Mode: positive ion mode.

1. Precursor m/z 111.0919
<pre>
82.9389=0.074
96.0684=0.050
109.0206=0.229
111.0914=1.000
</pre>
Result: Ion formula probably C6H11N2+. Eluted at 877 s.

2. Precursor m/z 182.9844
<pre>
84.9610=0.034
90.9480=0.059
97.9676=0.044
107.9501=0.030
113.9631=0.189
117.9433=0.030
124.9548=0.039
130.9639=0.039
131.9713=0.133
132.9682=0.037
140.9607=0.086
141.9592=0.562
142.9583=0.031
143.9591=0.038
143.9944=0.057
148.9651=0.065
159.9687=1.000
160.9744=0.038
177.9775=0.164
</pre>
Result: Reads as inorganic or metal-containing ion. Estimated probability 0.80. Eluted at 884 s.

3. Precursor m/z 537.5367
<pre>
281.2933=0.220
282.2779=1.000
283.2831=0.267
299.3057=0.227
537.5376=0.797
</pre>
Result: Fragments: 299.3057 C18H39N2O+, 282.2779 C18H36NO+. [M+H]+ of C34H68N2O2; a weak lead is N-[2-(hexadecanoylamino)ethyl]hexadecanamide, CCCCCCCCCCCCCCCC(=O)NCCNC(=O)CCCCCCCCCCCCCCC or something close to it. Estimated probability 0.63. Eluted at 856 s.
Structure candidates for C34H68N2O2 [M+H]+, most likely first: N-[2-(hexadecanoylamino)ethyl]hexadecanamide, CCCCCCCCCCCCCCCC(=O)NCCNC(=O)CCCCCCCCCCCCCCC: 0.63; none of these: 0.37

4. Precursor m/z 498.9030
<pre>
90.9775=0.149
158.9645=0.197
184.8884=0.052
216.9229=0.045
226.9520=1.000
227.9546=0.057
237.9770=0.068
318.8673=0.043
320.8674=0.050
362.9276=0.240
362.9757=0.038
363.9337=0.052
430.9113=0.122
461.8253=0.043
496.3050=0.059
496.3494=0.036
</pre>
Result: Reads as inorganic or metal-containing ion. Estimated probability 0.80. Eluted at 876 s.

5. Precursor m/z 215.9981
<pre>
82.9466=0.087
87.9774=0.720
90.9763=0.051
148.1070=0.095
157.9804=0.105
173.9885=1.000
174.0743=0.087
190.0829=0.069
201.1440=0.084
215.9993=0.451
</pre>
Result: Reads as inorganic or metal-containing ion. A better scan would help confirm this. Estimated probability 0.78. Eluted at 847 s.

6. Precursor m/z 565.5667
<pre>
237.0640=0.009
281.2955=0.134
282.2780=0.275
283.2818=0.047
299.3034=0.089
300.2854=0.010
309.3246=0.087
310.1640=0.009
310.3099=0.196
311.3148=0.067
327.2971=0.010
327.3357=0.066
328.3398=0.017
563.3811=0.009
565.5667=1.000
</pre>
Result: Main product ions: 310.3099 C20H40NO+, 282.2780 C18H36NO+, 281.2955 C18H37N2+. [M+H]+ of C36H72N2O2; probably N-[2-(hexadecanoylamino)ethyl]octadecanamide, CCCCCCCCCCCCCCCCCC(=O)NCCNC(=O)CCCCCCCCCCCCCCC or a near isomer. Estimated probability 0.72. Eluted at 788 s.
Structure candidates for C36H72N2O2 [M+H]+, most likely first: N-[2-(hexadecanoylamino)ethyl]octadecanamide, CCCCCCCCCCCCCCCCCC(=O)NCCNC(=O)CCCCCCCCCCCCCCC: 0.72; none of these: 0.28

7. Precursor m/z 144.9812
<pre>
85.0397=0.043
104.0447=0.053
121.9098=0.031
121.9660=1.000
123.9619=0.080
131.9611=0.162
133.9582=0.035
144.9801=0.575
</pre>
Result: Reads as inorganic or metal-containing ion. Estimated probability 0.80. Eluted at 786 s.

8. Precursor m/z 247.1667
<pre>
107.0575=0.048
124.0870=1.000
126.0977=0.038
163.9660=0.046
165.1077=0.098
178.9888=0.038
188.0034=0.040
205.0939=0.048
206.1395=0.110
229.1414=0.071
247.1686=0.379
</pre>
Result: Ion formula C12H19N6+; adduct and structure open. A better scan would help confirm this. Estimated probability 0.97. Eluted at 878 s.

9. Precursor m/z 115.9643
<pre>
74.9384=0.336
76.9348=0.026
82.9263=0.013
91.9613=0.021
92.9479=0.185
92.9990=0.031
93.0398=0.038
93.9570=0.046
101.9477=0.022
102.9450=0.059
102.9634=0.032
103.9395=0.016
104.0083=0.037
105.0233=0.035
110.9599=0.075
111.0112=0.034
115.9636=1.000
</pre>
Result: Reads as inorganic or metal-containing ion. Estimated probability 0.80. Eluted at 881 s.

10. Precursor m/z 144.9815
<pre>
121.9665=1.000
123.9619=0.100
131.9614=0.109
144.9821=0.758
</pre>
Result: Reads as inorganic or metal-containing ion. Estimated probability 0.80. Eluted at 843 s.

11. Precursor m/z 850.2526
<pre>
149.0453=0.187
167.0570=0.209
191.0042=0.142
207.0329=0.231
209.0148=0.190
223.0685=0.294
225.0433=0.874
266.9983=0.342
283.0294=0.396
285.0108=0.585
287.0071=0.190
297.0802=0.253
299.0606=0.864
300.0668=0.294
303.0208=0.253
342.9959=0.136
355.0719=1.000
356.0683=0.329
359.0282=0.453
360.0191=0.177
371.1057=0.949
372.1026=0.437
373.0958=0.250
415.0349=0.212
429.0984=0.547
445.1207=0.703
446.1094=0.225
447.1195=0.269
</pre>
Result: Reads as siloxane background ion. Estimated probability 0.95. Eluted at 802 s.

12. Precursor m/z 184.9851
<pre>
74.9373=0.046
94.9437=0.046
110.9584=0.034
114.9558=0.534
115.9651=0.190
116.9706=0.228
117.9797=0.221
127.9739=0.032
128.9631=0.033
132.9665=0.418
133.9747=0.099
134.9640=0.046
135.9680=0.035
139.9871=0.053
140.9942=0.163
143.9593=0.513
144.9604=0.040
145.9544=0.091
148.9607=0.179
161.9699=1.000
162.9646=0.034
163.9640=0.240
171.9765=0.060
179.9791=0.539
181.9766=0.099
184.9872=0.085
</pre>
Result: Reads as inorganic or metal-containing ion. Estimated probability 0.80. Eluted at 880 s.

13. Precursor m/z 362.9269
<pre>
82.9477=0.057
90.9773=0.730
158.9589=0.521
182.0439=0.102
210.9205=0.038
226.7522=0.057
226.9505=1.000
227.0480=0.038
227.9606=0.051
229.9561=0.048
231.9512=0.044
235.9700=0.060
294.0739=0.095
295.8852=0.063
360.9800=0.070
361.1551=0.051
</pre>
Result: Reads as inorganic or metal-containing ion. Estimated probability 0.80. Eluted at 873 s.

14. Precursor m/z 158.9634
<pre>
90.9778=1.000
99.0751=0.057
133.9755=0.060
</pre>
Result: Reads as salt cluster ion (C2H2O4Na3+). A better scan would help confirm this. Estimated probability 0.95. Eluted at 877 s.

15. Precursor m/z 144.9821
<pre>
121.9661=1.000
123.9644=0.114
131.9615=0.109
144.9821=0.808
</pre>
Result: Reads as inorganic or metal-containing ion. Estimated probability 0.80. Eluted at 876 s.

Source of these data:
Sample origin: Citrus sinensis
Instrument: maXis 4G
Material: leaf
Extract: ethanol (100%)
Study: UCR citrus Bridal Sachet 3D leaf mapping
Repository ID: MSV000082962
